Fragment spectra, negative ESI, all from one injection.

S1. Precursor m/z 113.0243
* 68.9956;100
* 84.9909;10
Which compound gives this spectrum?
Tentative composition C5H5O3-. Much of the strong signal is not assigned to this ion. The spectrum may be mixed. Retention time: 8.0 min. Collision energy 40.

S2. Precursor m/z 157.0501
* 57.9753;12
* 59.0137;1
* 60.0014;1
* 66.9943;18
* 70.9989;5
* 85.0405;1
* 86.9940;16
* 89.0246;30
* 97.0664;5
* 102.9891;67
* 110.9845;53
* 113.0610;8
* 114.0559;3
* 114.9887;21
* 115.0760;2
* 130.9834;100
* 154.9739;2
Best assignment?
Tentative composition C7H9O4-. Much of the strong signal is not assigned to this ion. The spectrum may be mixed. Retention time: 8.0 min. Collision energy 40.

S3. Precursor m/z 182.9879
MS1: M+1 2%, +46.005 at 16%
* 68.9955;65 CF3-
* 83.0255;1
* 86.9867;4
* 92.9942;6
* 112.9857;100 C2F3O2- (CHF3 lost)
* 113.9887;3
* 123.0085;3
* 134.0068;3
* 136.9834;11
* 150.0017;3
* 153.0070;1
* 180.8394;10
What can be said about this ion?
The ion is C3HF6O2-. This scan alone may not settle the call. Estimated probability 0.97. Retention time: 8.0 min. Collision energy 40.

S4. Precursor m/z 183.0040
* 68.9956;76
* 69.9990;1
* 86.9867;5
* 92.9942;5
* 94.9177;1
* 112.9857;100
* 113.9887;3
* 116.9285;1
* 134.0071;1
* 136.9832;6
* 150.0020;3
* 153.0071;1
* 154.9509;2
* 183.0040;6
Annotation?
Reads as inorganic or metal-containing ion. Estimated probability 0.80. The spectrum may be mixed. Retention time: 8.0 min. Collision energy 40.

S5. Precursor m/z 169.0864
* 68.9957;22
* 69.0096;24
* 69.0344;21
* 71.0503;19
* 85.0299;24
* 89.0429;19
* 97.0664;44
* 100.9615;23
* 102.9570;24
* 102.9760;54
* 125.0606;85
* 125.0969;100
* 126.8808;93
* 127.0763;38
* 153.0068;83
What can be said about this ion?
The ion is C9H13O3-. The spectrum may be mixed. Retention time: 8.2 min. Collision energy 40.

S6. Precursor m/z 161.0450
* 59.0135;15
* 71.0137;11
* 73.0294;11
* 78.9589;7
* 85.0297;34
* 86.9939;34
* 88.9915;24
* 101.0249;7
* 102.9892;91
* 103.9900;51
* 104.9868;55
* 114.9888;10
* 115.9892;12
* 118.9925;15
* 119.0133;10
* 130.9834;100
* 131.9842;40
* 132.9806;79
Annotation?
Tentative composition C6H9O5-. Much of the strong signal is not assigned to this ion. The spectrum may be mixed. Retention time: 8.2 min. Collision energy 40.

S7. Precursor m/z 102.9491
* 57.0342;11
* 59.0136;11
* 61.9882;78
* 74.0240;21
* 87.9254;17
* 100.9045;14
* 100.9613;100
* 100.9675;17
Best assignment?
Not annotated. The spectrum may be mixed. Retention time: 8.3 min. Collision energy 40.

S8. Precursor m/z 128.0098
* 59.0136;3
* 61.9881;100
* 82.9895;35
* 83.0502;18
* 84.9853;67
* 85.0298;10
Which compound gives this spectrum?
The ion is C3H2N3O3-. The spectrum may be mixed. Retention time: 8.3 min. Collision energy 40.

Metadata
Species: Caenorhabditis elegans
Method: negative mode
Treatment: heat shock
Fraction: 4.5-5 min
Run details: fractionation: fraction 4.5-5 min
Study: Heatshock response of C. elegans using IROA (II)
